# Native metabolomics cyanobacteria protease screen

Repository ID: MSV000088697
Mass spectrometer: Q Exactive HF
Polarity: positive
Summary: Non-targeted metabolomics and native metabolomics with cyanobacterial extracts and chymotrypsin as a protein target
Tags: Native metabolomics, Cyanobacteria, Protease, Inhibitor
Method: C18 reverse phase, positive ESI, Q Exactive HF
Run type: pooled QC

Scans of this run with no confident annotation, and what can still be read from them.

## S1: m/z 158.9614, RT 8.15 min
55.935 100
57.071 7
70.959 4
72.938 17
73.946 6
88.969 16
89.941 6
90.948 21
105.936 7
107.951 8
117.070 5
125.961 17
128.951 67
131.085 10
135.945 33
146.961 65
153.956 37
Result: Reads as inorganic or metal-containing ion. Confidence 0.80.

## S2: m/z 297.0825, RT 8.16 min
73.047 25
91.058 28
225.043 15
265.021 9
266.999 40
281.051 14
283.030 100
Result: Probably not a sample metabolite as such: iron adduct ion, FeC10H25O4S+. Confidence 0.68.

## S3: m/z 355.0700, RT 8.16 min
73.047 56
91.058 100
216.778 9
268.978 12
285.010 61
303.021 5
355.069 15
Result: Reads as siloxane background ion. Confidence 0.95.

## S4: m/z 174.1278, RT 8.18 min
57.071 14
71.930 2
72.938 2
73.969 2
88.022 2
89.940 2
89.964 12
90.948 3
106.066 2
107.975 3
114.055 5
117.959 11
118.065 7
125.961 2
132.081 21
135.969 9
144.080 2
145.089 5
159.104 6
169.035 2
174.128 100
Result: Tentatively 2,2,4-Trimethyl-1,2-dihydroquinoline, CC1=CC(C)(C)Nc2ccccc21 (C12H15N, [M+H]+). Confidence 0.64.
Fragment ions: 174.128 precursor; 159.104 C11H13N+•; 145.089 C10H11N+•; 144.080 C10H10N+; 132.081 C9H10N+; 118.065 C8H8N+; 106.066 C7H8N+; 57.071 C4H9+
Candidates for C12H15N [M+H]+, with the chance of each: 2,2,4-Trimethyl-1,2-dihydroquinoline, CC1=CC(C)(C)Nc2ccccc21 0.64; 3-tert-butyl-1H-indole, CC(C)(C)c1c[nH]c2ccccc12 0.06; 2-tert-butyl-3H-indole, CC(C)(C)C1=Nc2ccccc2C1 0.04; none of these 0.26

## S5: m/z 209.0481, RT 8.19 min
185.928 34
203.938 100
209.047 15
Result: Reads as inorganic or metal-containing ion. A better scan would help confirm this. Confidence 0.78.

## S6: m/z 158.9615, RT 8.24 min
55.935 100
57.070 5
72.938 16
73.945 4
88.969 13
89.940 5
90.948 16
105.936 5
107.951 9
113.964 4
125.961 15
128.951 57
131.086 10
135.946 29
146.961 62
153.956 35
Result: Reads as inorganic or metal-containing ion. Confidence 0.80.

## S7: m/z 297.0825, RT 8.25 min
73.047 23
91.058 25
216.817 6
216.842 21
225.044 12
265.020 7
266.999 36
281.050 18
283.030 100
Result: Probably not a sample metabolite as such: iron adduct ion, FeC10H25O4S+. Confidence 0.68.

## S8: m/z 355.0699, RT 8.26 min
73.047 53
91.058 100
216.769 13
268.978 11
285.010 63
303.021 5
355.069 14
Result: Reads as siloxane background ion. Confidence 0.95.

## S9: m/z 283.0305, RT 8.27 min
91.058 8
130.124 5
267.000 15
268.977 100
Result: Reads as inorganic or metal-containing ion. Confidence 0.80.

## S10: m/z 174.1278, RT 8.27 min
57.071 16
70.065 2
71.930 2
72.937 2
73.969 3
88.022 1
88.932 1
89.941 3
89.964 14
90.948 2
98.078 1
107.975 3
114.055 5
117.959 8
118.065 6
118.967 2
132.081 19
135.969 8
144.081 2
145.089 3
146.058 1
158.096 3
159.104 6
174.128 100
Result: Tentatively 2,2,4-Trimethyl-1,2-dihydroquinoline, CC1=CC(C)(C)Nc2ccccc21 (C12H15N, [M+H]+). Confidence 0.64.
Fragment ions: 174.128 precursor; 159.104 C11H13N+•; 158.096 C11H12N+; 145.089 C10H11N+•; 144.081 C10H10N+; 132.081 C9H10N+; 118.065 C8H8N+; 70.065 C4H8N+; 57.071 C4H9+
Candidates for C12H15N [M+H]+, with the chance of each: 2,2,4-Trimethyl-1,2-dihydroquinoline, CC1=CC(C)(C)Nc2ccccc21 0.64; 3-tert-butyl-1H-indole, CC(C)(C)c1c[nH]c2ccccc12 0.06; 2-tert-butyl-3H-indole, CC(C)(C)C1=Nc2ccccc2C1 0.04; none of these 0.26

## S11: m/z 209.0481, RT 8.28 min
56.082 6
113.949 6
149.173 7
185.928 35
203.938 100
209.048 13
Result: Reads as inorganic or metal-containing ion. A better scan would help confirm this. Confidence 0.78.

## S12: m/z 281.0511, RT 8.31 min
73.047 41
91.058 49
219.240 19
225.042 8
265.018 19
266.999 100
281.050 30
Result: Reads as siloxane background ion. Confidence 0.95.

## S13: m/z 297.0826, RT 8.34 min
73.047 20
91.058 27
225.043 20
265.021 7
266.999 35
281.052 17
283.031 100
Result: Probably not a sample metabolite as such: iron adduct ion, FeC10H25O4S+. Confidence 0.68.

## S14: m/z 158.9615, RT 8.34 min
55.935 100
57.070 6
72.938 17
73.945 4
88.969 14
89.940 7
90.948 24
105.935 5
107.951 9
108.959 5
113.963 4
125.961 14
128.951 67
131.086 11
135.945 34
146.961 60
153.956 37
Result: Reads as inorganic or metal-containing ion. Confidence 0.80.

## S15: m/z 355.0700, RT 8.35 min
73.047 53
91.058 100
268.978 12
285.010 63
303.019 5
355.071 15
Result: Reads as siloxane background ion. Confidence 0.95.

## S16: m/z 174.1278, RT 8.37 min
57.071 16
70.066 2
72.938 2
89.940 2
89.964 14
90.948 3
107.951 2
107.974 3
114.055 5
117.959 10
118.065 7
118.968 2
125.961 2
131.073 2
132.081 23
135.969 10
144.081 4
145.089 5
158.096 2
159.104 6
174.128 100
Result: Tentatively 2,2,4-Trimethyl-1,2-dihydroquinoline, CC1=CC(C)(C)Nc2ccccc21 (C12H15N, [M+H]+). Confidence 0.65.
Fragment ions: 174.128 precursor; 159.104 C11H13N+•; 158.096 C11H12N+; 145.089 C10H11N+•; 144.081 C10H10N+; 132.081 C9H10N+; 118.065 C8H8N+; 70.066 C4H8N+; 57.071 C4H9+
Candidates for C12H15N [M+H]+, with the chance of each: 2,2,4-Trimethyl-1,2-dihydroquinoline, CC1=CC(C)(C)Nc2ccccc21 0.65; 3-tert-butyl-1H-indole, CC(C)(C)c1c[nH]c2ccccc12 0.06; 2-tert-butyl-3H-indole, CC(C)(C)C1=Nc2ccccc2C1 0.04; none of these 0.25

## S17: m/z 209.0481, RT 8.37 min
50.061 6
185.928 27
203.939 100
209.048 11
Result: Reads as inorganic or metal-containing ion. A better scan would help confirm this. Confidence 0.78.

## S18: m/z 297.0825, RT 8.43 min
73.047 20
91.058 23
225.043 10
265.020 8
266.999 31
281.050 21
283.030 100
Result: Probably not a sample metabolite as such: iron adduct ion, FeC10H25O4S+. Confidence 0.68.

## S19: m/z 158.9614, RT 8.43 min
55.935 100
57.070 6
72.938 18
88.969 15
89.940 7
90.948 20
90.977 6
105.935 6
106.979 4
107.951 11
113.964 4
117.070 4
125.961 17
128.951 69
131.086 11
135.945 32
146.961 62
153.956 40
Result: Reads as inorganic or metal-containing ion. Confidence 0.80.
